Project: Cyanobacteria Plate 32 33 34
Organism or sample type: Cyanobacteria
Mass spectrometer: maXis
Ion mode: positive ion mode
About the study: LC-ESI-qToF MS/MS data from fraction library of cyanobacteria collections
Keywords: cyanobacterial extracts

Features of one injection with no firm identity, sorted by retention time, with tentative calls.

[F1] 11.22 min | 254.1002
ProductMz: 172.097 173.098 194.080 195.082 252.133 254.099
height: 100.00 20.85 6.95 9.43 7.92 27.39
ion: [C8H14NO3+ (loss of C2H3NaO2)] - [C8H13NNaO3+ (loss of C2H4O2)] - - [precursor]
Annotation?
Likely formula C10H17NO5 ([M+Na]+, ion C10H17NNaO5+). Estimated probability 0.78.
Candidates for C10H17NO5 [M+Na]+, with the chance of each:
  2-[acetyl(2-acetyloxyethyl)amino]ethyl acetate, CC(=O)OCCN(CCOC(C)=O)C(C)=O: 23%
  CC(=O)OC1CN2CCC(O)C2C(O)C1O: 7%
  (2-acetamido-3-acetyloxy-2-methylpropyl) acetate, CC(=O)NC(C)(COC(C)=O)COC(C)=O: 5%
  CC(=O)OC1CCN2CC(O)C(O)C(O)C12: 4%
  not listed: 61%

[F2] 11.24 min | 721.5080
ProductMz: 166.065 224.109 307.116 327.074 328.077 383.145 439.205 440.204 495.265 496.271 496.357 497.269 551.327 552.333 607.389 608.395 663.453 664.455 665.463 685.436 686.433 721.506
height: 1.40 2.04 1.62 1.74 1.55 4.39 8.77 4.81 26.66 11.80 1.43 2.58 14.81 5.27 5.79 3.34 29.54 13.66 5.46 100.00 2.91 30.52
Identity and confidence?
Tentative composition C44H70N2O4P+. This ion alone may not settle the call.

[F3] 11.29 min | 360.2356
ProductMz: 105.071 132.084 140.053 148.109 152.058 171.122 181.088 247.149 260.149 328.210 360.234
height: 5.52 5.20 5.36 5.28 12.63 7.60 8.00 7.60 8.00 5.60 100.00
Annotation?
Tentative composition C22H34NOS+. This scan alone may not settle the call.

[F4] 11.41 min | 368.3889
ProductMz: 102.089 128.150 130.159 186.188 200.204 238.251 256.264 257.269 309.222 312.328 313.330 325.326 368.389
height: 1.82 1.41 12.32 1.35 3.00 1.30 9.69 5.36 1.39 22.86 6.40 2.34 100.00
ion: - - [C8H20N+] - - - [C16H34NO+ (loss of C8H16)] - - [C20H42NO+ (loss of C4H8)] - - [precursor]
What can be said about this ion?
The ion is C24H50NO+. This scan alone may not settle the call. Estimated probability 0.95.

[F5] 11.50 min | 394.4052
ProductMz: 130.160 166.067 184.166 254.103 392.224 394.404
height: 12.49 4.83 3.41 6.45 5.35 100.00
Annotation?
The ion is C26H52NO+.

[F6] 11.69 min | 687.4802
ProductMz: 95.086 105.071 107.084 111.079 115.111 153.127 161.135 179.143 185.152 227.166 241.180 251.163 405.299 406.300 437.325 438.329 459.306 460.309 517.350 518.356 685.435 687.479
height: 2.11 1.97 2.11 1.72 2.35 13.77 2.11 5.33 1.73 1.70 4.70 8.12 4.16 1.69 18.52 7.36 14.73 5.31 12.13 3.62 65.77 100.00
ion: - - - - - [C10H17O+] - [C12H19O+] - - [C14H25O3+] - - - - - [C26H44NaO5+] - - - - [precursor]
Annotation?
Tentative composition C39H68NaO8+. Estimated probability 0.51.

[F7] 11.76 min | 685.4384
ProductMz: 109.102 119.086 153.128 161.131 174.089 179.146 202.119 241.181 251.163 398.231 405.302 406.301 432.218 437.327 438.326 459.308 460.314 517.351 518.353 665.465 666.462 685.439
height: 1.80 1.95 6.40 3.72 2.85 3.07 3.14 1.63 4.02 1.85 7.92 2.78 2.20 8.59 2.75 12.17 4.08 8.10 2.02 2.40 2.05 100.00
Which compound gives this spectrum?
Tentative composition C42H63NaO4P+. This ion alone may not settle the call.

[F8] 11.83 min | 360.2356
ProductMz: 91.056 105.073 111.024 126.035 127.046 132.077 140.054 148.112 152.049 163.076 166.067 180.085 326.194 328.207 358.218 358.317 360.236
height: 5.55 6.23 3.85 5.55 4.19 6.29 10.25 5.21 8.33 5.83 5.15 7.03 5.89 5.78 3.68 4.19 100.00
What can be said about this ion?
Tentative composition C22H34NOS+. This scan alone may not settle the call.

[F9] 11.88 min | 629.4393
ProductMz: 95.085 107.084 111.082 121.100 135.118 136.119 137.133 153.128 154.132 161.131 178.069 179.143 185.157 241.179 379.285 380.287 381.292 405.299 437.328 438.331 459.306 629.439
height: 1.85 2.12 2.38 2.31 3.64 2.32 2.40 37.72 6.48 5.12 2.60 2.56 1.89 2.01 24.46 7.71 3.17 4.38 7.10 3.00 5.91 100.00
ion: [C7H11+] - - [C9H13+] - - [C10H17+] [C10H17O+] - [C12H17+] - [C12H19O+] - - [C23H39O4+] - - - [C26H45O5+ (loss of C10H17NaO2)] - [C26H44NaO5+ (loss of C10H18O2)] [precursor]
Identity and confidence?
Likely formula C36H62O7 ([M+Na]+, ion C36H62NaO7+). This ion alone may not settle the call. Estimated probability 0.89.

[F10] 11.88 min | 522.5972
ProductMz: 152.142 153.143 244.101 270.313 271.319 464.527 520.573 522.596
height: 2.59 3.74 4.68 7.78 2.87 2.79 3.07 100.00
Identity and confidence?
The ion is C36H76N+. This scan alone may not settle the call.

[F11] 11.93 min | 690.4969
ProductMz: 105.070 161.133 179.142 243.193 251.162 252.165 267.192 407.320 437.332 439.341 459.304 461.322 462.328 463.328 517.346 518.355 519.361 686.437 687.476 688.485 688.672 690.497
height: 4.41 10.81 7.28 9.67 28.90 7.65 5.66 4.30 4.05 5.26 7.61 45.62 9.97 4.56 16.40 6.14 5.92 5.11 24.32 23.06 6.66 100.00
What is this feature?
Tentative composition C39H70NaO8+. The selected precursor is its M+1 isotope peak.

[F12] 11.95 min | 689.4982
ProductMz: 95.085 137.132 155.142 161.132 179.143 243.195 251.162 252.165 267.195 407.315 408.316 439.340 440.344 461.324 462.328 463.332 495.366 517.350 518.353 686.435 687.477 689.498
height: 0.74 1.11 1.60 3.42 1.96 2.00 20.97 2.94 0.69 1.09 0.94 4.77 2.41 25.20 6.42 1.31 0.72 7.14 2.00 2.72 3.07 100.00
ion: - [C10H17+] [C10H19O+] [C12H17+] [C12H19O+] [C14H27O3+] [C13H24NaO3+] - - - - - - - - - - [C29H50NaO6+ (loss of C10H20O2)] - - - [precursor]
Annotation?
Likely formula C39H70O8 ([M+Na]+, ion C39H70NaO8+). Estimated probability 0.86.

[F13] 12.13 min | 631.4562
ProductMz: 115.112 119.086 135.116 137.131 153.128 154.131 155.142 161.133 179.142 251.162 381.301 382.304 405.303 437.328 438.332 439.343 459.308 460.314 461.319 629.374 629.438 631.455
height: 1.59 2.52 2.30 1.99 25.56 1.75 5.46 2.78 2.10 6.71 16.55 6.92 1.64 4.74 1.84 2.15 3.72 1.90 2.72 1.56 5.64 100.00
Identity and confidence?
Low-mass fragments fit 161.133 C12H17+, 153.128 C10H17O+, 135.116 C10H15+, 119.086 C9H11+. Formula: undetermined. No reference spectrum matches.

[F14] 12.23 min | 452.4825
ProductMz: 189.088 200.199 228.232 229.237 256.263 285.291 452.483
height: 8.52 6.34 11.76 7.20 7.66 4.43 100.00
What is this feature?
Tentative composition C30H62NO+. This scan alone may not settle the call.

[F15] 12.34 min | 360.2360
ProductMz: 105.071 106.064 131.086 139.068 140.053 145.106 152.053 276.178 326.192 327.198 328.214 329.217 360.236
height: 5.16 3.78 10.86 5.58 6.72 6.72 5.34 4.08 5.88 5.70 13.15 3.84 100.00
ion: [C8H9+] [C7H8N+] [C10H11+] - [C7H10NS+] - [C8H10NS+] [C17H26NS+ (loss of C5H8O)] [C21H28NS+ (loss of CH6O)] - - - [precursor]
Identity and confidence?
Likely formula C22H33NOS ([M+H]+, ion C22H34NOS+). Estimated probability 0.81.
Candidates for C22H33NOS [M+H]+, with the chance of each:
  Curacin D, C=CCC(CCC=CC=CCCC=CC1CSC(C2CC2C)=N1)OC: 44%
  C=CCC(CCC(C)=CC=CCCC=CC1CSC(C2CC2)=N1)OC: 22%
  not listed: 34%

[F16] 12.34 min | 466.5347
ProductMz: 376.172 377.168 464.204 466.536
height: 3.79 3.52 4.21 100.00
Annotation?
Tentative composition C32H68N+.

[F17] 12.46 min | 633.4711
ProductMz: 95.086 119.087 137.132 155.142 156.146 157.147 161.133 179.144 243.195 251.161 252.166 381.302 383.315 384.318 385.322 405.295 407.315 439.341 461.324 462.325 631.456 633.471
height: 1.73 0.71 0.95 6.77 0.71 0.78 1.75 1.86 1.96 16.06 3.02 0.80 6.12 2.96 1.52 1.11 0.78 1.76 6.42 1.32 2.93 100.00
ion: [C7H11+] - [C10H17+] [C10H19O+] - - [C12H17+] [C12H19O+] [C14H27O3+] [C13H24NaO3+] - [C23H41O4+] - - - [C23H42NaO4+] - - [C26H46NaO5+ (loss of C10H20O2)] - - [precursor]
What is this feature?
Tentative composition C36H66NaO7+.

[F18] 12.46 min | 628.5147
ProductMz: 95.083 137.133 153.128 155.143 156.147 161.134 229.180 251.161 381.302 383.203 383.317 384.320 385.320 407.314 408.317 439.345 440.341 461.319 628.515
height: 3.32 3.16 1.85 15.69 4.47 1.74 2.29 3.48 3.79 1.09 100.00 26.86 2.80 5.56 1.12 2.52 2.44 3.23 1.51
ion: - - - [C10H19O+] - - - - - - [C23H43O4+] - - - - - - - [precursor]
What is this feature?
Tentative composition C36H70NO7+.
